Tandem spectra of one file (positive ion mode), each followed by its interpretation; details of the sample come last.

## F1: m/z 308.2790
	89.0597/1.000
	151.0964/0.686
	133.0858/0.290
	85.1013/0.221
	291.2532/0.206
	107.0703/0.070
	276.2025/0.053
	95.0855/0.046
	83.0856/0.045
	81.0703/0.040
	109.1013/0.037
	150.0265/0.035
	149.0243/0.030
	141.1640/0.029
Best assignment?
[M+NH4]+ of C16H34O4; a weak lead is 2-[2-(2-decoxyethoxy)ethoxy]ethanol, CCCCCCCCCCOCCOCCOCCO or something close to it. Class: Organooxygen compounds. (p = 0.55). Retention 361 s.
Chance of each structure for C16H34O4 [M+NH4]+: 2-[2-(2-decoxyethoxy)ethoxy]ethanol, CCCCCCCCCCOCCOCCOCCO 55%; 2-[2-[2-(8-methylnonoxy)ethoxy]ethoxy]ethanol, CC(C)CCCCCCCOCCOCCOCCO 11%; something else 34%
Fragment ions: 83.0856 C6H11+; 85.1013 C6H13+; 95.0855 C7H11+; 107.0703 C4H11O3+; 151.0964 C6H15O4+ (C10H23N lost); 291.2532 C16H35O4+ (NH3 lost)

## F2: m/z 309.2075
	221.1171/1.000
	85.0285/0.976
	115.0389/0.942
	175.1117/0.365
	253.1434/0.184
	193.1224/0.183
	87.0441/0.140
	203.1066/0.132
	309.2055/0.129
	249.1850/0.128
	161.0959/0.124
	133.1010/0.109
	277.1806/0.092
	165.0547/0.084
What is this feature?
C18H29O4+; most likely C18H28O4 as [M+H]+. No structure assigned. (p = 0.83). Retention 354 s.
Fragment ions: 85.0285 C4H5O2+; 87.0441 C4H7O2+; 115.0389 C5H7O3+ (C13H22O lost); 133.1010 C10H13+ (C8H16O4 lost); 161.0959 C11H13O+ (C7H16O3 lost); 165.0547 C9H9O3+ (C9H20O lost); 175.1117 C12H15O+ (C6H14O3 lost); 193.1224 C12H17O2+ (C6H12O2 lost); 221.1171 C13H17O3+ (C5H12O lost); 249.1850 C16H25O2+ (C2H4O2 lost); 253.1434 C14H21O4+ (C4H8 lost); 277.1806 C17H25O3+ (CH4O lost); 309.2055 precursor

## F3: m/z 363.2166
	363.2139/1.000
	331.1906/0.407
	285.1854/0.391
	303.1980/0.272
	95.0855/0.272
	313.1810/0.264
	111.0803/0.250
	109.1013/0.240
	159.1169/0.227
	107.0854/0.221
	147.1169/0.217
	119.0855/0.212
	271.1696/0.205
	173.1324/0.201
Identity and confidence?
C21H31O5+; most likely C21H30O5 as [M+H]+. No structure assigned. (p = 0.83). Retention 356 s.
Chance of each structure for C21H30O5 [M+H]+: ludongnin G, COC1OCC2(C)CCCC3(COC(=O)C45CC(CCC43)C(C)C5=O)C12 26%; C=C1CCC2C(C)(C(=O)O)CCCC2(C)C1CCC1=CC(OC)OC1=O 6%; something else 68%
Fragment ions: 95.0855 C7H11+; 107.0854 C8H11+; 109.1013 C8H13+; 111.0803 C7H11O+; 119.0855 C9H11+; 147.1169 C11H15+; 159.1169 C12H15+; 173.1324 C13H17+ (C8H14O5 lost); 271.1696 C18H23O2+ (C3H8O3 lost); 285.1854 C19H25O2+ (C2H6O3 lost); 313.1810 C20H25O3+ (CH6O2 lost); 331.1906 C20H27O4+ (CH4O lost); 363.2139 precursor

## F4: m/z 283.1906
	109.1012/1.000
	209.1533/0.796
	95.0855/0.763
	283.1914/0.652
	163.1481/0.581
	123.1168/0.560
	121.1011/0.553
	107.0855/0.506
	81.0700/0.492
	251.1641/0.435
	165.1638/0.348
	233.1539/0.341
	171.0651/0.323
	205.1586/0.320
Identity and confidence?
C16H27O4+; most likely C16H26O4 as [M+H]+. No structure assigned. (p = 0.82). Retention 353 s.
Fragment ions: 81.0700 C6H9+; 95.0855 C7H11+ (C9H16O4 lost); 107.0855 C8H11+ (C8H16O4 lost); 109.1012 C8H13+ (C8H14O4 lost); 121.1011 C9H13+ (C7H14O4 lost); 123.1168 C9H15+ (C7H12O4 lost); 163.1481 C12H19+ (C4H8O4 lost); 165.1638 C12H21+ (C4H6O4 lost); 171.0651 C8H11O4+ (C8H16 lost); 205.1586 C14H21O+ (C2H6O3 lost); 209.1533 C13H21O2+ (C3H6O2 lost); 233.1539 C15H21O2+ (CH6O2 lost); 251.1641 C15H23O3+ (CH4O lost); 283.1914 precursor

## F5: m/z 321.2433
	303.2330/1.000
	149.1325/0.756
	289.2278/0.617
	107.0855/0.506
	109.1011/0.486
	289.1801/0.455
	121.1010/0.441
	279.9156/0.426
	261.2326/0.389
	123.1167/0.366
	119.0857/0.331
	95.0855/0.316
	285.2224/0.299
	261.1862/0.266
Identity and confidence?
C20H33O3+; most likely C20H32O3 as [M+H]+. No structure assigned. (p = 0.81). Retention 356 s.
Fragment ions: 95.0855 C7H11+; 107.0855 C8H11+; 109.1011 C8H13+; 119.0857 C9H11+; 121.1010 C9H13+; 123.1167 C9H15+ (C11H18O3 lost); 149.1325 C11H17+ (C9H16O3 lost); 285.2224 C20H29O+ (2 H2O lost); 303.2330 C20H31O2+ (H2O lost)

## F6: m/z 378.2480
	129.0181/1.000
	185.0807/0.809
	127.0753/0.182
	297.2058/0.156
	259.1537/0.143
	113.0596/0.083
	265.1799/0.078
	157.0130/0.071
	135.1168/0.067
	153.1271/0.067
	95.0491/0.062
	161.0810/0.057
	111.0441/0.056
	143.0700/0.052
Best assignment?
Tentatively Tributyl citrate, CCCCOC(=O)CC(O)(CC(=O)OCCCC)C(=O)OCCCC (C18H32O7, [M+NH4]+). Class: Carboxylic acids and derivatives. (p = 0.58). Retention 362 s.
Chance of each structure for C18H32O7 [M+NH4]+: Tributyl citrate, CCCCOC(=O)CC(O)(CC(=O)OCCCC)C(=O)OCCCC 58%; tris(2-methylpropyl) 2-hydroxypropane-1,2,3-tricarboxylate, CC(C)COC(=O)CC(O)(CC(=O)OCC(C)C)C(=O)OCC(C)C 10%; CCCCOC(=O)CC(O)(CC(=O)OCC(C)C)C(=O)OCC(C)C 4%; something else 28%
Fragment ions: 95.0491 C6H7O+; 111.0441 C6H7O2+; 113.0596 C6H9O2+; 127.0753 C7H11O2+; 129.0181 C5H5O4+; 135.1168 C10H15+; 143.0700 C7H11O3+; 153.1271 C10H17O+; 157.0130 C6H5O5+; 161.0810 C7H13O4+; 185.0807 C9H13O4+ (C9H23NO3 lost); 259.1537 C13H23O5+ (C5H13NO2 lost); 265.1799 C16H25O3+ (C2H11NO4 lost); 297.2058 C17H29O4+ (CH7NO3 lost)

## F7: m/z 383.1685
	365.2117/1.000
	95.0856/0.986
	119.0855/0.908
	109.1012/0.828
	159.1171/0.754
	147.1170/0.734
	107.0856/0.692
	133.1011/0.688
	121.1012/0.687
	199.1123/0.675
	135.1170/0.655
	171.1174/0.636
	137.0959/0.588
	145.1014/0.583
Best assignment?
Best ion formula, uncertain: C17H28NaO8+. A better scan would help confirm this. (p = 0.67). Retention 354 s.
Fragment ions: 95.0856 C7H11+; 107.0856 C8H11+; 109.1012 C8H13+; 119.0855 C9H11+; 121.1012 C9H13+; 133.1011 C10H13+; 135.1170 C10H15+; 137.0959 C9H13O+; 145.1014 C11H13+; 147.1170 C11H15+; 159.1171 C12H15+; 171.1174 C13H15+; 199.1123 C14H15O+ (C3H13NaO7 lost)

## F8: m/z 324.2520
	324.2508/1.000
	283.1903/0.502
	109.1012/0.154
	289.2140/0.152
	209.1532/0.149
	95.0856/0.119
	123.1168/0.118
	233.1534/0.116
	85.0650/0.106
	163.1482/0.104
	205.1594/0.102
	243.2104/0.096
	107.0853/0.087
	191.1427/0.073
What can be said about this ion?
Mass differences fit H2O + NH3 to 289.2140. Small ions: 163.1482 C12H19+, 123.1168 C9H15+, 109.1012 C8H13+, 107.0853 C8H11+, 95.0856 C7H11+, 85.0650 C5H9O+. Retention 353 s.

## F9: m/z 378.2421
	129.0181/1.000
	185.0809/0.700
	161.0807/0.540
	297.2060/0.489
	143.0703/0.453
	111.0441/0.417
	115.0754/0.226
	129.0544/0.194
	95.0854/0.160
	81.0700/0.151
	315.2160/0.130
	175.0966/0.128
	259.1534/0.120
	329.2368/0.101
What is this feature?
Small ions: 143.0703 C7H11O3+, 129.0544 C6H9O3+, 115.0754 C6H11O2+, 111.0441 C6H7O2+, 95.0854 C7H11+, 81.0700 C6H9+. Candidate ion formulas, none certain: C17H36N3O4S+ (score 0.42, explains 94%). Retention 363 s.

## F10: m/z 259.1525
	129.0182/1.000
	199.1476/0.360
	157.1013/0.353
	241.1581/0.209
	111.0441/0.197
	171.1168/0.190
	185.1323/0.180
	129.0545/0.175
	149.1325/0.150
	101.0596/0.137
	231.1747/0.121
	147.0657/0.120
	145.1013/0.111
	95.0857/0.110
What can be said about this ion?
C13H23O5+; most likely C13H22O5 as [M+H]+. No structure assigned. (p = 0.70). Retention 362 s.
Fragment ions: 95.0857 C7H11+ (C6H12O5 lost); 101.0596 C5H9O2+ (C8H14O3 lost); 111.0441 C6H7O2+ (C7H16O3 lost); 129.0182 C5H5O4+ (C8H18O lost); 129.0545 C6H9O3+ (C7H14O2 lost); 145.1013 C11H13+ (C2H10O5 lost); 147.0657 C6H11O4+ (C7H12O lost); 149.1325 C11H17+ (C2H6O5 lost); 157.1013 C12H13+ (CH10O5 lost)

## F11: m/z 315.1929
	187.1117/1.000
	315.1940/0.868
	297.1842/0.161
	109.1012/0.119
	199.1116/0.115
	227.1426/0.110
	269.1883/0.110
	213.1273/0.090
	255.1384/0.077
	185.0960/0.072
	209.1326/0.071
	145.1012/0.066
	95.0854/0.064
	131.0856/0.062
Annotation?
Mass differences fit CH2O2 to 269.1883. Small ions: 145.1012 C11H13+, 131.0856 C10H11+, 109.1012 C8H13+, 95.0854 C7H11+. Candidate ion formulas, none certain: C18H28NaO3+ (score 0.11, explains 72%). Retention 351 s.

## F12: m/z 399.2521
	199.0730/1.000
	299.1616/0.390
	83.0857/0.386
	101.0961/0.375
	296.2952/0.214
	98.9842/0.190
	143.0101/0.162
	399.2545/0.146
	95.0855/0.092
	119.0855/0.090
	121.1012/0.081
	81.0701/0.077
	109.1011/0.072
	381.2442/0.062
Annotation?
[M+H]+ of C18H39O7P, probably Tri(butoxyethyl)phosphate, CCCCOCCOP(=O)(OCCOCCCC)OCCOCCCC. (p = 0.88). Retention 361 s.
Chance of each structure for C18H39O7P [M+H]+: Tri(butoxyethyl)phosphate, CCCCOCCOP(=O)(OCCOCCCC)OCCOCCCC 88%; something else 12%
Fragment ions: 81.0701 C6H9+; 83.0857 C6H11+; 95.0855 C7H11+; 98.9842 H4O4P+; 101.0961 C6H13O+; 109.1011 C8H13+; 119.0855 C9H11+; 121.1012 C9H13+; 143.0101 C2H8O5P+; 199.0730 C6H16O5P+; 299.1616 C12H28O6P+ (C6H12O lost); 399.2545 precursor

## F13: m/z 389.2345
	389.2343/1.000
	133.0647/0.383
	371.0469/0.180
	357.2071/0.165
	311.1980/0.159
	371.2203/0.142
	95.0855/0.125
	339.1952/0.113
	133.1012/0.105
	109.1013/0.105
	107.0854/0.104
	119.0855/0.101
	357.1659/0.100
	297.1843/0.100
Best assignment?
Small ions: 133.1012 C10H13+, 119.0855 C9H11+, 109.1013 C8H13+, 107.0854 C8H11+, 95.0855 C7H11+. Retention 356 s.

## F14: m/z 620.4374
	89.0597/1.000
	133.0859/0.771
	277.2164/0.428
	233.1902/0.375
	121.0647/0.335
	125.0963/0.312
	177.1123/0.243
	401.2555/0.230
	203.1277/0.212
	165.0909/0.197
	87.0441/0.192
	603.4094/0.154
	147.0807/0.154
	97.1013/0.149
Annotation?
[M+NH4]+ of C32H58O10; a weak lead is CCCCCCCCc1ccc(OCCOCCOCCOCCOCCOCCOCCOCCOCCO)cc1 or something close to it. (p = 0.51). Retention 358 s.
Chance of each structure for C32H58O10 [M+NH4]+: CCCCCCCCc1ccc(OCCOCCOCCOCCOCCOCCOCCOCCOCCO)cc1 18%; Igepal CA, CC(C)(C)CC(C)(C)c1ccc(OCCOCCOCCOCCOCCOCCOCCOCCOCCO)cc1 17%; something else 65%
Fragment ions: 87.0441 C4H7O2+; 89.0597 C4H9O2+; 97.1013 C7H13+; 121.0647 C8H9O+; 125.0963 C8H13O+; 133.0859 C6H13O3+; 147.0807 C10H11O+; 165.0909 C10H13O2+; 177.1123 C8H17O4+; 203.1277 C10H19O4+; 233.1902 C16H25O+; 277.2164 C18H29O2+; 603.4094 C32H59O10+ (NH3 lost)

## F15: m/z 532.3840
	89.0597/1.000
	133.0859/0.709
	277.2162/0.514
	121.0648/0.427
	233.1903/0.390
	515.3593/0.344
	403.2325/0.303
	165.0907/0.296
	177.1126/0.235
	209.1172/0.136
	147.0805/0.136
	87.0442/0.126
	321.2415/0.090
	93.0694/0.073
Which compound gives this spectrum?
[M+NH4]+ of C28H50O8, probably CC(C)(C)CC(C)(C)c1ccc(OCCOCCOCCOCCOCCOCCOCCO)cc1. Class: Benzene and substituted derivatives. (p = 0.76). Retention 359 s.
Chance of each structure for C28H50O8 [M+NH4]+: CC(C)(C)CC(C)(C)c1ccc(OCCOCCOCCOCCOCCOCCOCCO)cc1 76%; something else 24%
Fragment ions: 87.0442 C4H7O2+; 93.0694 C7H9+; 121.0648 C8H9O+; 147.0805 C10H11O+; 165.0907 C10H13O2+; 209.1172 C12H17O3+; 233.1903 C16H25O+; 277.2162 C18H29O2+; 403.2325 C20H35O8+ (C8H19N lost); 515.3593 C28H51O8+ (NH3 lost)

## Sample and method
Source given for the study: environmental samples
Acquired on: Q Exactive
Run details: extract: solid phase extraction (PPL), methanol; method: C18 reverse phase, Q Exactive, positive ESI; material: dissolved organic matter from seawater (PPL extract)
Study: Lab ETNP 2017 and 2018
